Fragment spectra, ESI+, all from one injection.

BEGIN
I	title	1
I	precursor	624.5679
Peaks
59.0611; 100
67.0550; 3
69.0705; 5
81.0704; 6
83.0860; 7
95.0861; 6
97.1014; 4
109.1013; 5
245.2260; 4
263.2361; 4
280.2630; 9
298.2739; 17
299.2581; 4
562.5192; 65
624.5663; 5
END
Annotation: By mass alone: 95.0861 C7H11+, 83.0860 C6H11+, 81.0704 C6H9+, 69.0705 C5H9+, 59.0611 C2H7N2+. CE 30.

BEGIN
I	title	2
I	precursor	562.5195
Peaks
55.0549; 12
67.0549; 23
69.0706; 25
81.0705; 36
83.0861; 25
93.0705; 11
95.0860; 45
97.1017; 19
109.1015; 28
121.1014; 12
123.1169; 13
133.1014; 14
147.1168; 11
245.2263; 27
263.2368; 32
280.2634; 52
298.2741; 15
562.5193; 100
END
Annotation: Best ion formula, uncertain: C36H68NO3+. This ion alone may not settle the call. CE 30.
Peak formulas, by exact mass: 562.5193 precursor; 298.2741 C18H36NO2+; 245.2263 C18H29+; 147.1168 C11H15+; 133.1014 C10H13+; 123.1169 C9H15+; 121.1014 C9H13+; 109.1015 C8H13+; 97.1017 C7H13+; 95.0860 C7H11+; 93.0705 C7H9+; 83.0861 C6H11+; 81.0705 C6H9+; 69.0706 C5H9+; 67.0549 C5H7+; 55.0549 C4H7+

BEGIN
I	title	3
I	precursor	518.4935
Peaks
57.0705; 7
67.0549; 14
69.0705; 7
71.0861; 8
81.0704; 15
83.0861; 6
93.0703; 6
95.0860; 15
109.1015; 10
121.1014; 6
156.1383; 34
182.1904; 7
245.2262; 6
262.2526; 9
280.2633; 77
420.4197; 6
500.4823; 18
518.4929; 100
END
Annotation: Composition C34H64NO2+; not identified further. CE 30.

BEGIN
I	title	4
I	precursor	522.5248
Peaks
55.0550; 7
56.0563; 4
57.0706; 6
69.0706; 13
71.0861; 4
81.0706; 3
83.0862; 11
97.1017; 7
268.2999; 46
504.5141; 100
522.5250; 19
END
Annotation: C34H68NO2+; most likely C34H67NO2 as [M+H]+. No structure assigned. CE 30.
Possible structures for C34H67NO2 [M+H]+ (probability): 17% 16-hydroxy-N-octadec-9-enylhexadecanamide, CCCCCCCCC=CCCCCCCCCNC(=O)CCCCCCCCCCCCCCCO; 5% CCCCCCCCC=CCCCCCCCCNC(=O)CC(O)CCCCCCCCCCCCC (in silico); 4% 2-hydroxy-N-[(Z)-octadec-9-enyl]hexadecanamide, CCCCCCCCC=CCCCCCCCCNC(=O)C(O)CCCCCCCCCCCCCC; 74% not listed
Peak formulas, by exact mass: 522.5250 precursor; 504.5141 C34H66NO+ (H2O lost); 268.2999 C18H38N+; 97.1017 C7H13+; 83.0862 C6H11+; 69.0706 C5H9+; 57.0706 C4H9+; 55.0550 C4H7+

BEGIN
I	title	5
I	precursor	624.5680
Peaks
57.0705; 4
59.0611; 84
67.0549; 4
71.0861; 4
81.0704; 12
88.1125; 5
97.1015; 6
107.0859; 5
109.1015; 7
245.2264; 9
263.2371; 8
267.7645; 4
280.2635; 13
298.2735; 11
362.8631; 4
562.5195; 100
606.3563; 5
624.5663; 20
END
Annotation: By mass alone: 109.1015 C8H13+, 97.1015 C7H13+, 88.1125 C5H14N+, 81.0704 C6H9+, 59.0611 C2H7N2+. CE 30.

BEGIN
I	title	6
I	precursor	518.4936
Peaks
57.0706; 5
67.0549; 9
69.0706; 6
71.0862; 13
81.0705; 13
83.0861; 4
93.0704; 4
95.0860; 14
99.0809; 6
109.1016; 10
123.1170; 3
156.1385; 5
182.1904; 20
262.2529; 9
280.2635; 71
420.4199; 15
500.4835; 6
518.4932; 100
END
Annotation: Composition C34H64NO2+; not identified further. CE 30.
Peak formulas, by exact mass: 518.4932 precursor; 500.4835 C34H62NO+ (H2O lost); 262.2529 C18H32N+; 182.1904 C12H24N+; 156.1385 C9H18NO+; 123.1170 C9H15+; 109.1016 C8H13+; 99.0809 C6H11O+; 95.0860 C7H11+; 93.0704 C7H9+; 83.0861 C6H11+; 81.0705 C6H9+; 71.0862 C5H11+; 69.0706 C5H9+; 67.0549 C5H7+; 57.0706 C4H9+

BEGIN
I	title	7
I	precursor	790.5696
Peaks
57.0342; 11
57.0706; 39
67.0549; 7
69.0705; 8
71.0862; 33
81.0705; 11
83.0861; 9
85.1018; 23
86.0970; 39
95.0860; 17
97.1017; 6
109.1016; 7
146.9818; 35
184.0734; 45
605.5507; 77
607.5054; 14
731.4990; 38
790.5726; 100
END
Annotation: Mass differences fit C3H9N to 731.4990. By mass alone: 109.1016 C8H13+, 97.1017 C7H13+, 95.0860 C7H11+, 86.0970 C5H12N+, 85.1018 C6H13+, 83.0861 C6H11+, 81.0705 C6H9+, 71.0862 C5H11+, 69.0705 C5H9+, 67.0549 C5H7+, 57.0706 C4H9+, 57.0342 C3H5O+. CE 30.

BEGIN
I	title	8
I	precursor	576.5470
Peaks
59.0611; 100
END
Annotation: Ranked ion formulas (unconfirmed): C36H70N3O2+ (92% of fragment height). By mass alone: 59.0611 C2H7N2+. CE 30.

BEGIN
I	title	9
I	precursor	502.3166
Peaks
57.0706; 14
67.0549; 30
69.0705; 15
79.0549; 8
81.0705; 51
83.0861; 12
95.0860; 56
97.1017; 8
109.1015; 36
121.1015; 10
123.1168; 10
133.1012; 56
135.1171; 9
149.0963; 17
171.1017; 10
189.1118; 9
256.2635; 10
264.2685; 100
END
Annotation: Composition C29H44NO6+; not identified further. A better scan would help confirm this. CE 30.
Peak formulas, by exact mass: 256.2635 C16H34NO+; 171.1017 C9H15O3+; 149.0963 C10H13O+; 135.1171 C10H15+; 133.1012 C10H13+; 123.1168 C9H15+; 121.1015 C9H13+; 109.1015 C8H13+; 97.1017 C7H13+; 95.0860 C7H11+; 83.0861 C6H11+; 81.0705 C6H9+; 79.0549 C6H7+; 69.0705 C5H9+; 67.0549 C5H7+; 57.0706 C4H9+

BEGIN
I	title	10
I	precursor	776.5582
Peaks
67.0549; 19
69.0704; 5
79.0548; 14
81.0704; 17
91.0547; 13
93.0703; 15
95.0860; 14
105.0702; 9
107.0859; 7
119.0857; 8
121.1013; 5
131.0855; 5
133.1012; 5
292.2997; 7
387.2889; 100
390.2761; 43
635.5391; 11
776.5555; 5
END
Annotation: Composition C45H79NO7P+; not identified further. CE 30.

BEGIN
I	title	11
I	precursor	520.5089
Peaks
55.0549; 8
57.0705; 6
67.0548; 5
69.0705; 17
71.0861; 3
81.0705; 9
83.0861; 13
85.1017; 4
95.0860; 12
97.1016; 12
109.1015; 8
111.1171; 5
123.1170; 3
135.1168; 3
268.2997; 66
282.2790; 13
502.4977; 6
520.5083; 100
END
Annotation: Composition C34H66NO2+; not identified further. CE 30.

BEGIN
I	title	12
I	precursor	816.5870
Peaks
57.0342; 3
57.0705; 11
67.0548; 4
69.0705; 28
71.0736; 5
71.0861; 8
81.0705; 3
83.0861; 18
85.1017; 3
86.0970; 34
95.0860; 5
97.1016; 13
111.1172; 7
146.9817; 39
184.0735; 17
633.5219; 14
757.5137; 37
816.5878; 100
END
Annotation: Probably PC O-38:5, C46H84NO7P, as [M+Na]+. This ion alone may not settle the call. CE 30.
Peak formulas, by exact mass: 816.5878 precursor; 146.9817 C2H5NaO4P+; 111.1172 C8H15+; 97.1016 C7H13+; 95.0860 C7H11+; 86.0970 C5H12N+; 85.1017 C6H13+; 83.0861 C6H11+; 81.0705 C6H9+; 71.0861 C5H11+; 69.0705 C5H9+; 67.0548 C5H7+; 57.0705 C4H9+; 57.0342 C3H5O+

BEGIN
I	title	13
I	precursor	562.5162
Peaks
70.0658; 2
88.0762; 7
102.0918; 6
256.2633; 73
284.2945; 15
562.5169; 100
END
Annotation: Composition C34H69NNaO3+; not identified further. This ion alone may not settle the call. CE 30.

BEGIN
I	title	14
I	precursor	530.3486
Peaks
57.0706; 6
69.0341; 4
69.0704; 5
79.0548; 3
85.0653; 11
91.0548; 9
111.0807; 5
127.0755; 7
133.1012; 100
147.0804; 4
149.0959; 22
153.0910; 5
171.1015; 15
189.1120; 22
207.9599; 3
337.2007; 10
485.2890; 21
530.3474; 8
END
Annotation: C31H48NO6+; most likely C31H44O6 as [M+NH4]+. No structure assigned. Class: Benzene and substituted derivatives. CE 30.
Peak formulas, by exact mass: 530.3474 precursor; 189.1120 C9H17O4+; 171.1015 C9H15O3+; 153.0910 C9H13O2+; 149.0959 C10H13O+; 147.0804 C10H11O+; 133.1012 C10H13+; 127.0755 C7H11O2+; 111.0807 C7H11O+; 91.0548 C7H7+; 85.0653 C5H9O+; 69.0704 C5H9+; 57.0706 C4H9+

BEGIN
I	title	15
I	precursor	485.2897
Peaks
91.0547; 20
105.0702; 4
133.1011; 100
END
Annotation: Likely CCCc1ccc(C2OC(C(O)CO)C3OC(c4ccc(CCC)cc4)OC(CCC)C3O2)cc1 (C29H40O6, [M+H]+). Class: Benzene and substituted derivatives. CE 30.
Possible structures for C29H40O6 [M+H]+ (probability): 87% CCCc1ccc(C2OC(C(O)CO)C3OC(c4ccc(CCC)cc4)OC(CCC)C3O2)cc1; 13% not listed
Peak formulas, by exact mass: 133.1011 C10H13+; 105.0702 C8H9+; 91.0547 C7H7+ benzyl/tropylium

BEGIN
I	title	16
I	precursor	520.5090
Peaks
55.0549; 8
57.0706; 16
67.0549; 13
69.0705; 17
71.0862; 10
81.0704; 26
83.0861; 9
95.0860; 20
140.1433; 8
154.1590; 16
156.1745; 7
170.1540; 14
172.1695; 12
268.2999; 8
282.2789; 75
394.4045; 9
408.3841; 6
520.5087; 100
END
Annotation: Composition C34H66NO2+; not identified further. CE 30.
Peak formulas, by exact mass: 520.5087 precursor; 408.3841 C26H50NO2+; 394.4045 C26H52NO+; 268.2999 C18H38N+; 172.1695 C10H22NO+; 170.1540 C10H20NO+; 156.1745 C10H22N+; 154.1590 C10H20N+; 140.1433 C9H18N+; 95.0860 C7H11+; 83.0861 C6H11+; 81.0704 C6H9+; 71.0862 C5H11+; 69.0705 C5H9+; 67.0549 C5H7+; 57.0706 C4H9+; 55.0549 C4H7+

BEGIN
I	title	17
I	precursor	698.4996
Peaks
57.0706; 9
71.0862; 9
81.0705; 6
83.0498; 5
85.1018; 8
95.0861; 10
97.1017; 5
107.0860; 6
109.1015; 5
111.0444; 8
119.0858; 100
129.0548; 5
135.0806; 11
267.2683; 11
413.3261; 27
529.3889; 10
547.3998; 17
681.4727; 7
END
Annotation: [M+NH4]+ of C42H64O7; a weak lead is CCCCCCCCCCCCCCCCCC(=O)OCC(O)C1OC(c2ccc(C)c(C)c2)OC2COC(c3ccc(C)c(C)c3)OC21 or something close to it. CE 30.
Possible structures for C42H64O7 [M+NH4]+ (probability): 56% CCCCCCCCCCCCCCCCCC(=O)OCC(O)C1OC(c2ccc(C)c(C)c2)OC2COC(c3ccc(C)c(C)c3)OC21; 44% not listed
Peak formulas, by exact mass: 547.3998 C33H55O6+; 529.3889 C33H53O5+; 267.2683 C18H35O+; 135.0806 C9H11O+; 129.0548 C6H9O3+; 119.0858 C9H11+; 111.0444 C6H7O2+; 109.1015 C8H13+; 107.0860 C8H11+; 97.1017 C7H13+; 95.0861 C7H11+; 85.1018 C6H13+; 83.0498 C5H7O+; 81.0705 C6H9+; 71.0862 C5H11+; 57.0706 C4H9+

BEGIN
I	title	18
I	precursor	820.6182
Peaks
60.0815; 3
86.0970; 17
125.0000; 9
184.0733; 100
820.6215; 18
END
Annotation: C48H87NO7P+; most likely C48H86NO7P as [M+H]+. No structure assigned. Class: Glycerophospholipids. CE 30.
Peak formulas, by exact mass: 820.6215 precursor; 184.0733 C5H15NO4P+; 125.0000 C2H6O4P+; 86.0970 C5H12N+

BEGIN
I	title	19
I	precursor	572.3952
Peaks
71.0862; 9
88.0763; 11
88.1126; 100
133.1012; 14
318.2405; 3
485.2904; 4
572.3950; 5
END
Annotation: Ranked ion formulas (unconfirmed): C34H54NO6+ (86% of fragment height). Assuming C34H54NO6+: peaks explained: 133.1012 C10H13+, 71.0862 C5H11+. CE 30.

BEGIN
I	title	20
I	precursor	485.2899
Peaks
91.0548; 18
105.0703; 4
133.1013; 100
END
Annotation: Likely CCCc1ccc(C2OC(C(O)CO)C3OC(c4ccc(CCC)cc4)OC(CCC)C3O2)cc1 (C29H40O6, [M+H]+). Class: Benzene and substituted derivatives. CE 30.
Possible structures for C29H40O6 [M+H]+ (probability): 87% CCCc1ccc(C2OC(C(O)CO)C3OC(c4ccc(CCC)cc4)OC(CCC)C3O2)cc1; 13% not listed
Peak formulas, by exact mass: 133.1013 C10H13+; 105.0703 C8H9+; 91.0548 C7H7+ benzyl/tropylium

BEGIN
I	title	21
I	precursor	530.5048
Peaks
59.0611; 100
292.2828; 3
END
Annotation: Ranked ion formulas (unconfirmed): C34H64N3O+ (41% of fragment height). By mass alone: 59.0611 C2H7N2+. CE 30.

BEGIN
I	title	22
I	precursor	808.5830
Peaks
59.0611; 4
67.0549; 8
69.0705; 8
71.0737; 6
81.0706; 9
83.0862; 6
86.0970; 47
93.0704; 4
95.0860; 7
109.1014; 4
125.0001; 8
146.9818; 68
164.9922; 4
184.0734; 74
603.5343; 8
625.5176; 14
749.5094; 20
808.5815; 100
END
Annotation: Best ion formula, uncertain: C44H84NNaO8P+. Class: Glycerophospholipids. CE 30.
Peak formulas, by exact mass: 808.5815 precursor; 603.5343 C37H72NaO4+; 164.9922 C2H7NaO5P+; 146.9818 C2H5NaO4P+; 109.1014 C8H13+; 95.0860 C7H11+; 93.0704 C7H9+; 86.0970 C5H12N+; 83.0862 C6H11+; 81.0706 C6H9+; 69.0705 C5H9+; 67.0549 C5H7+

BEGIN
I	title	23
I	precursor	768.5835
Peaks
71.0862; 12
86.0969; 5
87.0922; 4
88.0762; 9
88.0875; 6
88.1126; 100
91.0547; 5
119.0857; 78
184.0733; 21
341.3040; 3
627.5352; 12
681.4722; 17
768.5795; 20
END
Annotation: By mass alone: 119.0857 C9H11+, 88.1126 C5H14N+, 88.0875 C3H10N3+, 88.0762 C4H10NO+, 71.0862 C5H11+. CE 30.

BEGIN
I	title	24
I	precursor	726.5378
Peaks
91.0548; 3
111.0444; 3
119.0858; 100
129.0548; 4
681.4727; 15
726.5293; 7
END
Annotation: By mass alone: 119.0858 C9H11+. CE 30.

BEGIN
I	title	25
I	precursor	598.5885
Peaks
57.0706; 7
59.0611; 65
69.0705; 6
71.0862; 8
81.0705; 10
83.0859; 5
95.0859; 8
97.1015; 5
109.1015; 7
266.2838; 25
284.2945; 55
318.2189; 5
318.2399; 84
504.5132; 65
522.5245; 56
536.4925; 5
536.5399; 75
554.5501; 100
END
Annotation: By mass alone: 109.1015 C8H13+, 95.0859 C7H11+, 83.0859 C6H11+, 81.0705 C6H9+, 71.0862 C5H11+, 69.0705 C5H9+, 59.0611 C2H7N2+, 57.0706 C4H9+. CE 30.
